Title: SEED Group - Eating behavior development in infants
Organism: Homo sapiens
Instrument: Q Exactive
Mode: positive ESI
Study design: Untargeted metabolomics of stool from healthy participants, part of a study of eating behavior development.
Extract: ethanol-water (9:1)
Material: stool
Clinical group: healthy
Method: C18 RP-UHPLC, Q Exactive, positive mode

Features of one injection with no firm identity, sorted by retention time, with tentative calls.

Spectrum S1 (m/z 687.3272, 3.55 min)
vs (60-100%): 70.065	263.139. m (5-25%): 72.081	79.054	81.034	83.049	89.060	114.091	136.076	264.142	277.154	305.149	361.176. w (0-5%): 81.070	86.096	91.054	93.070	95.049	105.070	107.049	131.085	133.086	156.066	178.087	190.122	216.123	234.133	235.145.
Low-mass fragments fit 136.076 C8H10NO+, 114.091 C6H12NO+, 89.060 C4H9O2+, 83.049 C5H7O+, 81.034 C5H5O+, 79.054 C6H7+, 72.081 C4H10N+, 70.065 C4H8N+. Commonly read as 70.065 (proline immonium), though other structures fit. Tentative formulas, best first: C27H51N4O16+ (100% of fragment height).

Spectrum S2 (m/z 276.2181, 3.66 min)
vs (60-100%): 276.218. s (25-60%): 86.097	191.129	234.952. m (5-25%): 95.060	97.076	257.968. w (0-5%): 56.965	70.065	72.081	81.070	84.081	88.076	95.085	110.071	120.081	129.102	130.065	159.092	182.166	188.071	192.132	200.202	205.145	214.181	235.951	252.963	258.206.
Low-mass fragments fit 110.071 C5H8N3+, 97.076 C5H9N2+, 95.060 C5H7N2+, 86.097 C5H12N+, 84.081 C5H10N+, 72.081 C4H10N+, 70.065 C4H8N+. Commonly read as 86.097 (leucine or isoleucine immonium), though other structures fit.

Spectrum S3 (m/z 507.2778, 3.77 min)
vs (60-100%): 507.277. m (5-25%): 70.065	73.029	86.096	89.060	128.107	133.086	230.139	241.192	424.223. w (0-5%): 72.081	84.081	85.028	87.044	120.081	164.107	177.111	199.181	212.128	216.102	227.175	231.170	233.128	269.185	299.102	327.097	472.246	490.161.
Low-mass fragments fit 164.107 C10H14NO+, 133.086 C6H13O3+, 128.107 C7H14NO+, 120.081 C8H10N+, 89.060 C4H9O2+, 87.044 C4H7O2+, 86.096 C5H12N+, 85.028 C4H5O2+, 84.081 C5H10N+, 73.029 C3H5O2+, 72.081 C4H10N+, 70.065 C4H8N+. Commonly read as 133.086 (polyethylene glycol unit), 89.060 (polyethylene glycol unit), 86.096 (leucine or isoleucine immonium), though other structures fit.

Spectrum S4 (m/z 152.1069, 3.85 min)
vs (60-100%): 152.107 [C9H14NO+ (precursor)]. s (25-60%): 110.096 [C7H12N+ (loss of C2H2O)]. m (5-25%): 88.023	100.024	128.019	129.020. w (0-5%): 56.965	69.070 [C5H9+ (loss of C4H5NO)]	79.018	86.097	86.993	89.060	93.070	95.085	97.028	101.025	102.022	105.003	106.004	107.086	108.080	110.060 [C6H8NO+ (loss of C3H6)]	111.100	111.968	118.035	128.986	130.017	146.030.
Likely formula C9H13NO ([M+H]+, ion C9H14NO+). (p = 0.71)

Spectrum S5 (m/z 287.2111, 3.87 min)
vs (60-100%): 287.211 [C18H27N2O+ (precursor)]. s (25-60%): 121.065 [C8H9O+ (loss of C10H18N2)]	167.154 [C10H19N2+ (loss of C8H8O)]. w (0-5%): 55.055	56.965	67.054	69.070	70.065 [C4H8N+]	72.081	81.070	84.081 [C5H10N+]	84.960	85.028	86.096 [C5H12N+]	91.054	93.070 [C7H9+ (loss of C11H18N2O)]	95.049	95.085	103.054	105.070	107.085	109.101	120.081	122.068	129.103	168.158	199.133	245.936.
Tentative composition C18H27N2O+. (p = 0.73)

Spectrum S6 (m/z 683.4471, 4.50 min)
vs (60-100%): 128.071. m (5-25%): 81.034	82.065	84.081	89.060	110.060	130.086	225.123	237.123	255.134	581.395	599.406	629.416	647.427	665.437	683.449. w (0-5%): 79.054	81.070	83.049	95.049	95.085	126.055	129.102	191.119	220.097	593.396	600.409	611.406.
Mass differences fit H2O to 665.437. Tentative formulas, best first: C36H63N2O10+ (100% of fragment height). The first would be C36H62N2O10 as [M+H]+. Under C36H63N2O10+: peaks explained: 665.437 C36H61N2O9+, 647.427 C36H59N2O8+, 629.416 C36H57N2O7+, 611.406 C36H55N2O6+, 599.406 C35H55N2O6+, 593.396 C36H53N2O5+, 581.395 C35H53N2O5+, 255.134 C12H19N2O4+, 237.123 C12H17N2O3+, 225.123 C11H17N2O3+, 220.097 C12H14NO3+, 130.086 C6H12NO2+, 129.102 C6H13N2O+, 128.071 C6H10NO2+, 110.060 C6H8NO+, 95.049 C6H7O+, 84.081 C5H10N+, 83.049 C5H7O+, 82.065 C5H8N+, 81.070 C6H9+, 81.034 C5H5O+.

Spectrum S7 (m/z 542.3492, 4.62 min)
vs (60-100%): 88.039 [C3H6NO2+]	89.060. s (25-60%): 73.029 [C3H5O2+]	81.070 [C6H9+]	86.097 [C5H12N+]	87.044 [C4H7O2+]	126.022 [C2H8NO3S+]	133.086. m (5-25%): 67.055 [C5H7+]	93.070 [C7H9+]	95.086 [C7H11+]	105.070 [C8H9+]	107.086 [C8H11+]	109.101 [C8H13+]	121.101 [C9H13+]	133.101 [C10H13+]	135.117 [C10H15+]	138.022 [C3H8NO3S+]	142.939	145.101 [C11H13+]	147.117 [C11H15+]	159.117 [C12H15+]	161.132 [C12H17+]	177.112	197.992	401.287 [C26H41OS+ (loss of C3H11NO5)]	506.327	524.344.
Likely formula C29H51NO6S ([M+H]+, ion C29H52NO6S+). Likely class: Steroids and steroid derivatives. (p = 0.89)

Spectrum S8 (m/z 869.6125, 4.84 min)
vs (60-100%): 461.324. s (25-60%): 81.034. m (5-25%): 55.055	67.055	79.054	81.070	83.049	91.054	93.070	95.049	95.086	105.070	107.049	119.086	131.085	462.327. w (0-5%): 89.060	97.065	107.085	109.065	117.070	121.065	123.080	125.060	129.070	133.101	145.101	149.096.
Low-mass fragments fit 131.085 C10H11+, 119.086 C9H11+, 107.049 C7H7O+, 105.070 C8H9+, 95.086 C7H11+, 95.049 C6H7O+, 93.070 C7H9+, 91.054 C7H7+, 83.049 C5H7O+, 81.070 C6H9+, 81.034 C5H5O+, 79.054 C6H7+, 67.055 C5H7+, 55.055 C4H7+.

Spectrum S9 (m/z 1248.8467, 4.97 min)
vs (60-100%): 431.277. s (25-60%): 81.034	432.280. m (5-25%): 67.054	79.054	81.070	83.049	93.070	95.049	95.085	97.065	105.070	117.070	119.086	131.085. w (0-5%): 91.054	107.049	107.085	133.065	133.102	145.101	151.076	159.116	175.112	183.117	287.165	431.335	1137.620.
Low-mass fragments fit 131.085 C10H11+, 119.086 C9H11+, 117.070 C9H9+, 105.070 C8H9+, 95.085 C7H11+, 93.070 C7H9+, 83.049 C5H7O+, 81.070 C6H9+, 81.034 C5H5O+, 79.054 C6H7+, 67.054 C5H7+.

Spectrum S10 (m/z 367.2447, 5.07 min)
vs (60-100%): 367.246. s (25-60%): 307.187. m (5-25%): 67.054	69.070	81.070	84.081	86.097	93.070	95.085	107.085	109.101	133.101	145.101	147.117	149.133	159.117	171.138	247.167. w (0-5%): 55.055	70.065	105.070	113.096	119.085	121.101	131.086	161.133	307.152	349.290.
Low-mass fragments fit 161.133 C12H17+, 159.117 C12H15+, 149.133 C11H17+, 147.117 C11H15+, 145.101 C11H13+, 133.101 C10H13+, 131.086 C10H11+, 121.101 C9H13+, 119.085 C9H11+, 113.096 C7H13O+, 109.101 C8H13+, 107.085 C8H11+, 105.070 C8H9+, 95.085 C7H11+, 93.070 C7H9+, 86.097 C5H12N+, 84.081 C5H10N+, 81.070 C6H9+, 70.065 C4H8N+, 69.070 C5H9+, 67.054 C5H7+, 55.055 C4H7+. Commonly read as 86.097 (leucine or isoleucine immonium), 84.081 (lysine or pipecolate immonium), though other structures fit.

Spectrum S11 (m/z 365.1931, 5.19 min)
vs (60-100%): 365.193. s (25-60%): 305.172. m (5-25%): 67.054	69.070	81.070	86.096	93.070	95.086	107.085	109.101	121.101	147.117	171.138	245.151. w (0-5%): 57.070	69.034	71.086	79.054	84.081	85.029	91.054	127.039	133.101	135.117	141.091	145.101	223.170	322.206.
Mass differences fit C2H4O2 to 305.172. Low-mass fragments fit 147.117 C11H15+, 145.101 C11H13+, 135.117 C10H15+, 133.101 C10H13+, 127.039 C6H7O3+, 121.101 C9H13+, 109.101 C8H13+, 107.085 C8H11+, 95.086 C7H11+, 93.070 C7H9+, 91.054 C7H7+, 86.096 C5H12N+, 85.029 C4H5O2+, 84.081 C5H10N+, 81.070 C6H9+, 79.054 C6H7+, 71.086 C5H11+, 69.070 C5H9+, 69.034 C4H5O+, 67.054 C5H7+, 57.070 C4H9+. Commonly read as 86.096 (leucine or isoleucine immonium), though other structures fit.

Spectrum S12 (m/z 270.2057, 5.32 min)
vs (60-100%): 270.206 [C15H28NO3+ (precursor)]. s (25-60%): 224.165 [C13H22NO2+ (loss of C2H6O)]. m (5-25%): 67.055 [C5H7+]	70.065 [C4H8N+]	81.070 [C6H9+ (loss of C9H19NO3)]	88.076 [C4H10NO+ (loss of C11H18O2)]	95.085 [C7H11+ (loss of C8H17NO3)]	98.060 [C5H8NO+ (loss of C10H20O2)]	109.101 [C8H13+ (loss of C7H15NO3)]	114.055 [C5H8NO2+ (loss of C10H20O)]	240.232	252.196 [C15H26NO2+ (loss of H2O)]. w (0-5%): 69.070 [C5H9+]	72.081 [C4H10N+ (loss of C11H18O3)]	83.086 [C6H11+ (loss of C9H17NO3)]	86.096 [C5H12N+ (loss of C10H16O3)]	93.070 [C7H9+ (loss of C8H19NO3)]	100.076 [C5H10NO+ (loss of C10H18O2)]	108.081 [C7H10N+ (loss of C8H18O3)]	111.117 [C8H15+ (loss of C7H13NO3)]	116.986	119.086 [C9H11+ (loss of C6H17NO3)]	121.101 [C9H13+ (loss of C6H15NO3)]	137.096 [C9H13O+ (loss of C6H15NO2)]	151.148 [C11H19+ (loss of C4H9NO3)]	206.154 [C13H20NO+ (loss of C2H8O2)]	225.167	254.247.
Likely formula C15H27NO3 ([M+H]+, ion C15H28NO3+). (p = 0.74)

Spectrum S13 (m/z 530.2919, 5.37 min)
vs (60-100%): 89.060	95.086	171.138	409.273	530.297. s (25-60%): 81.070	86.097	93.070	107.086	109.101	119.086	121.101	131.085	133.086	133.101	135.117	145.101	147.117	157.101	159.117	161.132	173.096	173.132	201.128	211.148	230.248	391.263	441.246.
Low-mass fragments fit 173.132 C13H17+, 171.138 C10H19O2+, 161.132 C12H17+, 159.117 C12H15+, 157.101 C12H13+, 147.117 C11H15+, 145.101 C11H13+, 135.117 C10H15+, 133.101 C10H13+, 133.086 C6H13O3+, 131.085 C10H11+, 121.101 C9H13+, 119.086 C9H11+, 109.101 C8H13+, 107.086 C8H11+, 95.086 C7H11+, 93.070 C7H9+, 89.060 C4H9O2+, 86.097 C5H12N+, 81.070 C6H9+. Commonly read as 133.086 (polyethylene glycol unit), 89.060 (polyethylene glycol unit), 86.097 (leucine or isoleucine immonium), though other structures fit.

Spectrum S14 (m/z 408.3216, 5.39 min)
vs (60-100%): 408.322 [C23H42N3O3+ (precursor)]. s (25-60%): 95.060 [C5H7N2+]	112.087 [C5H10N3+]. m (5-25%): 81.070 [C6H9+]	93.070 [C7H9+]	107.086 [C8H11+]	113.071 [C5H9N2O+]	121.101 [C9H13+]	149.133 [C11H17+]	150.136	289.177	349.199	391.295 [C23H39N2O3+ (loss of NH3)]. w (0-5%): 67.055 [C5H7+]	69.070 [C5H9+]	79.054 [C6H7+]	83.060 [C4H7N2+]	91.054 [C7H7+]	95.085 [C7H11+]	97.101 [C7H13+]	105.070 [C8H9+]	109.101 [C8H13+]	119.086 [C9H11+]	133.101 [C10H13+]	145.101 [C11H13+]	147.117 [C11H15+]	229.157	348.187.
Likely formula C23H41N3O3 ([M+H]+, ion C23H42N3O3+). (p = 0.81).
Candidates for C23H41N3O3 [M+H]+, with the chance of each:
- CCCCCCCCCCCCCCCCC(=O)NC(Cc1ncc[nH]1)C(=O)O 0.16
- 2-(heptadecanoylamino)-3-(1H-imidazol-5-yl)propanoic acid, CCCCCCCCCCCCCCCCC(=O)NC(Cc1cnc[nH]1)C(=O)O (in silico) 0.12
- other 0.72

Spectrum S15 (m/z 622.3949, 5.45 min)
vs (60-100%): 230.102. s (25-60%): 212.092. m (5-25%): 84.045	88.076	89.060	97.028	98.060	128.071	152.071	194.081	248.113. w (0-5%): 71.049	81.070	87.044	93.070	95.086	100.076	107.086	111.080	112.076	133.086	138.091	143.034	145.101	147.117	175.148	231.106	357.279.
Tentative formulas, best first: C34H56NO9+ (97% of fragment height). Under C34H56NO9+: peaks explained: 248.113 C10H18NO6+, 230.102 C10H16NO5+, 212.092 C10H14NO4+, 194.081 C10H12NO3+, 152.071 C8H10NO2+, 97.028 C5H5O2+, 95.086 C7H11+.
